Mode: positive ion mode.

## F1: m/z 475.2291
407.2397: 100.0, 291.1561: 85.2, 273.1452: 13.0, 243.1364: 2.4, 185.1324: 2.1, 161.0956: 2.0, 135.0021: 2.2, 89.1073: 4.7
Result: Unknown. Observed at 376 s.

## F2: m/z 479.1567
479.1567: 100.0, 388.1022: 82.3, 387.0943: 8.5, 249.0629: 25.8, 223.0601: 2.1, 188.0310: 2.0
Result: Ion C27H24N2NaO5+, likely [M+Na]+ of C27H24N2O5; structure open. Observed at 360 s.
Peak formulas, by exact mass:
  249.0629 C13H10N2NaO2+
  387.0943 C20H16N2NaO5+
  388.1022 C20H17N2NaO5+•
  479.1567 C27H24N2NaO5+ precursor

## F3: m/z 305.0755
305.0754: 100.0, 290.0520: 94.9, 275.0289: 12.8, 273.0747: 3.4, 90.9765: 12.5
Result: Candidate ion formulas, none certain: C16H18O2PS+ 0.74. If right, neutral C16H17O2PS, [M+H]+. Observed at 372 s.

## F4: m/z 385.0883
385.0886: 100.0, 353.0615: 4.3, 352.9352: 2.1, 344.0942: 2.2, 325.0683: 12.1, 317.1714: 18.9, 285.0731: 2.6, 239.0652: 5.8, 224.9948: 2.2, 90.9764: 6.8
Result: Tentative composition C18H18NaO8+. This scan alone may not settle the call. Observed at 365 s.

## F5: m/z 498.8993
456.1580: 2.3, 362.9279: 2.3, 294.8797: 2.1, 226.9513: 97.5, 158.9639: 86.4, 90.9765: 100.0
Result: Likely salt cluster ion: C7H3O10F6Na6+. Observed at 371 s.

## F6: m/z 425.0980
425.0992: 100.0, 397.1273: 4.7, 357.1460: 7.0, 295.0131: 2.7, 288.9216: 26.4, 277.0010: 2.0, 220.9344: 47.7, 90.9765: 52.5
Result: Tentative composition C21H22KO7+. Another ion of the same compound would help confirm this. Some main peaks are unassigned, so the spectrum may be mixed. Observed at 379 s.

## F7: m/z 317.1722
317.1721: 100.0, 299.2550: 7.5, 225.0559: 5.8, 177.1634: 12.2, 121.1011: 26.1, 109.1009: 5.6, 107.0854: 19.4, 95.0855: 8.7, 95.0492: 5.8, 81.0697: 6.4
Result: Tentative composition C17H26NaO4+. Observed at 366 s.
Peak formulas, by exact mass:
  81.0697 C6H9+
  95.0492 C6H7O+
  95.0855 C7H11+
  107.0854 C8H11+
  109.1009 C8H13+
  121.1011 C9H13+
  177.1634 C13H21+
  317.1721 C17H26NaO4+ precursor

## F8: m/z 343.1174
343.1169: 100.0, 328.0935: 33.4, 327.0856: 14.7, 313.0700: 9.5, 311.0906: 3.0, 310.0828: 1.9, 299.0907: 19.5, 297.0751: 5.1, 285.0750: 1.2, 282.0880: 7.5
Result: Ion C19H19O6+, likely [M+H]+ of C19H18O6; structure open. Observed at 360 s.
Peak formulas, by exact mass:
  282.0880 C17H14O4+•
  297.0751 C17H13O5+
  299.0907 C17H15O5+
  311.0906 C18H15O5+
  313.0700 C17H13O6+
  327.0856 C18H15O6+
  328.0935 C18H16O6+•
  343.1169 C19H19O6+ precursor
Candidates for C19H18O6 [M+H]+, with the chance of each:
  zapotin, COc1cccc(OC)c1-c1cc(=O)c2c(OC)c(OC)ccc2o1 11%
  none of these 89%

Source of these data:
Instrument: Q Exactive
Study design: A natural product standard mixture of about 300 compounds was analysed by LC-MS/MS with post-column infusion of sodium acetate, ammonium acetate or water as control. The design tests whether adduct ion abundances respond to the infused salt, validating ion identity molecular networking.
This injection: treatment: post-column sodium acetate; material: NIH natural product standard mixture
Dataset: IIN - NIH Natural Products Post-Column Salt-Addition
